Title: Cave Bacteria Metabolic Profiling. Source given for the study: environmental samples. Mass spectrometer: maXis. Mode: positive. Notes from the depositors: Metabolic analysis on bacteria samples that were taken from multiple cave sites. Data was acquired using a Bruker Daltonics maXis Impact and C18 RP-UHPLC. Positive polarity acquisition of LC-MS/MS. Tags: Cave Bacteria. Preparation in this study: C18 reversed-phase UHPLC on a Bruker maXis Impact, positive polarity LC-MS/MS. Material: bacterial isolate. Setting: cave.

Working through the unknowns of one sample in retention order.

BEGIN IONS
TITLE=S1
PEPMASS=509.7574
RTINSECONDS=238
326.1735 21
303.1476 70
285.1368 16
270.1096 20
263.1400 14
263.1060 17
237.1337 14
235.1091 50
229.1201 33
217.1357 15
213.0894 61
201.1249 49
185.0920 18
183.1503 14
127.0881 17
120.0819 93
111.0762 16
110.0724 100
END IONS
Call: No annotation.

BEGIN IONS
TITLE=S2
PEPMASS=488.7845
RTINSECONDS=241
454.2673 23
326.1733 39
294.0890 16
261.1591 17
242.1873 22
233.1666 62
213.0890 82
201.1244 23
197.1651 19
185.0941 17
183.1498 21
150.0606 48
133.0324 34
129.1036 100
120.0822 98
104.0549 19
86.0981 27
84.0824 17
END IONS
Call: Low-mass fragments fit 86.0981 C5H12N+, 84.0824 C5H10N+.

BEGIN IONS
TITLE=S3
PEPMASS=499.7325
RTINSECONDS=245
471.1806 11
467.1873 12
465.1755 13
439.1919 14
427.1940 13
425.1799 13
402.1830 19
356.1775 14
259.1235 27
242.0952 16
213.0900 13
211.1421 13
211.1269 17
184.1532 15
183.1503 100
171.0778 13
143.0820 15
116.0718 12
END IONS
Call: Low-mass fragments fit 116.0718 C5H10NO2+.

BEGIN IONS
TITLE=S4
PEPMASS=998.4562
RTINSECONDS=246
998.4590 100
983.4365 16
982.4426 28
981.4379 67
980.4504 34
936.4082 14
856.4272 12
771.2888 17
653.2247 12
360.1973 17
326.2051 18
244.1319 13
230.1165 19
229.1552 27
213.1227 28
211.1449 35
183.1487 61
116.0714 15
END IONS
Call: Mass differences fit NH3 to 981.4379, H2O to 980.4504. Low-mass fragments fit 116.0714 C5H10NO2+.

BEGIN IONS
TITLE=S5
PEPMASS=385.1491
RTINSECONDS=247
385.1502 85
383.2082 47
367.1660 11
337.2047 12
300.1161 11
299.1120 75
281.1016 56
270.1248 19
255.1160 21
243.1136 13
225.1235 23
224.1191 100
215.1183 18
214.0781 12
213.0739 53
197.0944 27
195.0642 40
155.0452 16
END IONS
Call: Likely CC(O)CC(=O)OC(C)CC(=O)OC(C)CC(=O)OC(C)CC(=O)O (C16H26O9, [M+Na]+). Likely class: Carboxylic acids and derivatives. A better scan would help confirm this. Estimated probability 0.73.
Chance of each structure for C16H26O9 [M+Na]+: CC(O)CC(=O)OC(C)CC(=O)OC(C)CC(=O)OC(C)CC(=O)O (0.73); something else (0.27)

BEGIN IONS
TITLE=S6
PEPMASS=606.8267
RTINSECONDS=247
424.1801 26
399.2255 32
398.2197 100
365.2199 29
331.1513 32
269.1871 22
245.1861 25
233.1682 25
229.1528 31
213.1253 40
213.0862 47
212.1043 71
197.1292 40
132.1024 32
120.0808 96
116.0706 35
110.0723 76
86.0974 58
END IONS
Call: Low-mass fragments fit 116.0706 C5H10NO2+, 86.0974 C5H12N+.

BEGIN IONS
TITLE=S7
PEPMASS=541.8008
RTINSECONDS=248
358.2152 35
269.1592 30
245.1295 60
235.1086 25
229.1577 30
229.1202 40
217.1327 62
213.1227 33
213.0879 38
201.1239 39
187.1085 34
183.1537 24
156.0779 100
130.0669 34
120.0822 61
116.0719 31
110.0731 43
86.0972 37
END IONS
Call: Low-mass fragments fit 116.0719 C5H10NO2+, 86.0972 C5H12N+.

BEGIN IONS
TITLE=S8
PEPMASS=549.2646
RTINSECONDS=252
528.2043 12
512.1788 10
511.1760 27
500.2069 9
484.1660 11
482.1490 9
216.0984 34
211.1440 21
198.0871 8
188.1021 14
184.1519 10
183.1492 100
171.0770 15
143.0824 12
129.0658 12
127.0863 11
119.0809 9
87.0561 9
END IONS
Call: Low-mass fragments fit 87.0561 C3H7N2O+.

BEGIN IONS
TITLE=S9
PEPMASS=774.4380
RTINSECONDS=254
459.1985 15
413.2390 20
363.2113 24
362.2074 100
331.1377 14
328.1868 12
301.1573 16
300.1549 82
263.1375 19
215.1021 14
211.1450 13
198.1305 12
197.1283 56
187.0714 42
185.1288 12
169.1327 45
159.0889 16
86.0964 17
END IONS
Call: Low-mass fragments fit 86.0964 C5H12N+.

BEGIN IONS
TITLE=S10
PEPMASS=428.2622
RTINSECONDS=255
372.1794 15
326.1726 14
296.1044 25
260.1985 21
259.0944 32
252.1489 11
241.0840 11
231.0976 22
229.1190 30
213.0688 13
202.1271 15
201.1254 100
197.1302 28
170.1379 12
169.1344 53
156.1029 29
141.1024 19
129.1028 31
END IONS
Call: Unassigned.

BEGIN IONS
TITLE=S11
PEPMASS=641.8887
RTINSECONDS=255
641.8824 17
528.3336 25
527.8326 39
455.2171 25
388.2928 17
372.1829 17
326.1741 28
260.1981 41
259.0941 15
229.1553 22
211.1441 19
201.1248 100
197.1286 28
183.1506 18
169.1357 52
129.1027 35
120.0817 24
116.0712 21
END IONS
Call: Low-mass fragments fit 116.0712 C5H10NO2+.

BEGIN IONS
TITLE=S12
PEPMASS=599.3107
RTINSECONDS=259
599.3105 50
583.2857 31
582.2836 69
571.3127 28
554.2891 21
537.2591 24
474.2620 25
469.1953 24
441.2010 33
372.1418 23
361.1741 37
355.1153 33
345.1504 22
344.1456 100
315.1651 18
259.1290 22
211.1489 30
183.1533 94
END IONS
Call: Mass differences fit NH3 to 582.2836, CO to 571.3127, CH3NO to 554.2891.

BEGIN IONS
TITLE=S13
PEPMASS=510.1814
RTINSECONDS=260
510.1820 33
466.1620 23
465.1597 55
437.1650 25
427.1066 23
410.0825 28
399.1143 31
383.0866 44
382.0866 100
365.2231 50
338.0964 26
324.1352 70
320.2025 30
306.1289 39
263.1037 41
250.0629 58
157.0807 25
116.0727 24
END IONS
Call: Mass differences fit CH3NO to 465.1597.

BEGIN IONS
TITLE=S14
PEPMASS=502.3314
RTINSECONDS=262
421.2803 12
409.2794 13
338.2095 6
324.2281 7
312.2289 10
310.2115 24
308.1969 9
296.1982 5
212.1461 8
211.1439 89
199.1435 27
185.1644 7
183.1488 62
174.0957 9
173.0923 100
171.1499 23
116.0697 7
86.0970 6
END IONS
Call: Formula candidates: C25H48N3O5S+ (100% of fragment height). Low-mass fragments fit 116.0697 C5H10NO2+, 86.0970 C5H12N+.

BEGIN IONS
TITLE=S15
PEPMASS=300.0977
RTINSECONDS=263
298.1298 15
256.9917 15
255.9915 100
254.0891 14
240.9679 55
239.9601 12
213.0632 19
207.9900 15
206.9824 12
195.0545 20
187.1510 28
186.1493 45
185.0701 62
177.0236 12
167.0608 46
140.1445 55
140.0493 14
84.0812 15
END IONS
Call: The ion is C15H14N3O4+. A better scan would help confirm this. Much of the strong signal is not assigned to this ion.
